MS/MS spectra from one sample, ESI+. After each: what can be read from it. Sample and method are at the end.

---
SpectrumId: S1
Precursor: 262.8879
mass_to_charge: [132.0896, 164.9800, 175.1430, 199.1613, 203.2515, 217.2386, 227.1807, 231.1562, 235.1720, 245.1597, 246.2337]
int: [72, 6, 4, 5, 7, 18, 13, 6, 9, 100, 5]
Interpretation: Reads as inorganic or metal-containing ion. This scan alone may not settle the call. Confidence 0.78. tR 2.3 min.

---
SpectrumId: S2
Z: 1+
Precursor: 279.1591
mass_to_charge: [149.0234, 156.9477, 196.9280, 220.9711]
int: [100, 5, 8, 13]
annotation: ["C8H5O3+", null, null, null]
Interpretation: Ion C16H23O4+, likely [M+H]+ of C16H22O4; structure open. Confidence 0.95. tR 1.9 min.
Candidates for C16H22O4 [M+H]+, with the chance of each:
Dibutyl phthalate, CCCCOC(=O)c1ccccc1C(=O)OCCCC, p=0.30
Diisobutyl phthalate, CC(C)COC(=O)c1ccccc1C(=O)OCC(C)C, p=0.11
MEHP, CCCCC(CC)COC(=O)c1ccccc1C(=O)O, p=0.08
Octyl hydrogen phthalate, CCCCCCCCOC(=O)c1ccccc1C(=O)O, p=0.05
not listed, p=0.46

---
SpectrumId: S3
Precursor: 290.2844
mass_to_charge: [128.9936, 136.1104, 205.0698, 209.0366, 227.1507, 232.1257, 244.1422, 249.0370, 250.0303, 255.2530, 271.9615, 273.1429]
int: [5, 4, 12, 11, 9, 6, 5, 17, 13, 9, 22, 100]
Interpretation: Best ion formula, uncertain: C20H36N+. This scan alone may not settle the call. Much of the strong signal is not assigned to this ion. tR 1.5 min.

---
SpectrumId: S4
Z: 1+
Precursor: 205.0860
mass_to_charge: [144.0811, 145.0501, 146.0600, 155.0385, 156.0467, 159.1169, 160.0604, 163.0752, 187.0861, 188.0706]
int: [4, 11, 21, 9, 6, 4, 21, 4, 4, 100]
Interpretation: Ion formula C12H13O3+; adduct and structure open. This scan alone may not settle the call. tR 2.3 min.

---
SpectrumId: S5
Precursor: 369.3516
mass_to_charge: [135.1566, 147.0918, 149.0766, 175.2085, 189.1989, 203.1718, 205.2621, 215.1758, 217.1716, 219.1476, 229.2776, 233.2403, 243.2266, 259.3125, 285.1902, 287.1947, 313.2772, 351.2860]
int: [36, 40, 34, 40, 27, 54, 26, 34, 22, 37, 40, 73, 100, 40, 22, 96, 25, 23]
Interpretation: Best ion formula, uncertain: C27H45+. This scan alone may not settle the call. Much of the strong signal is not assigned to this ion. tR 1.8 min.

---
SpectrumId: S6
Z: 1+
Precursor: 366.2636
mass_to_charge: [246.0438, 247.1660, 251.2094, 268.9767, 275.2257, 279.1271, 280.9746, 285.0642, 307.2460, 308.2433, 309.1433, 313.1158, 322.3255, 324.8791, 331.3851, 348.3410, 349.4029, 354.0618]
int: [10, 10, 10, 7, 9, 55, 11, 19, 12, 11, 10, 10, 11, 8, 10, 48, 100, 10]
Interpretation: Best ion formula, uncertain: C21H36NO4+. This scan alone may not settle the call. Much of the strong signal is not assigned to this ion. tR 1.9 min.

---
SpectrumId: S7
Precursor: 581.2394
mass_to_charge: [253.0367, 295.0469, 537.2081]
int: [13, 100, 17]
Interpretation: Best ion formula, uncertain: C33H33N4O6+. This scan alone may not settle the call. Confidence 0.73. tR 2.4 min.

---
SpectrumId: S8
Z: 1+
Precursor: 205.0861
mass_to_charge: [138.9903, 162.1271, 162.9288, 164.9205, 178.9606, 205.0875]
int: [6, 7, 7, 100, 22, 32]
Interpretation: Reads as inorganic or metal-containing ion. This scan alone may not settle the call. Confidence 0.78. tR 1.4 min.

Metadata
Sample origin: Homo sapiens
MS platform: LTQ Velos ETD
Clinical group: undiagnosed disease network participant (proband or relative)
Method: LC-MS/MS lipidomics positive mode
Material: blood plasma
Study: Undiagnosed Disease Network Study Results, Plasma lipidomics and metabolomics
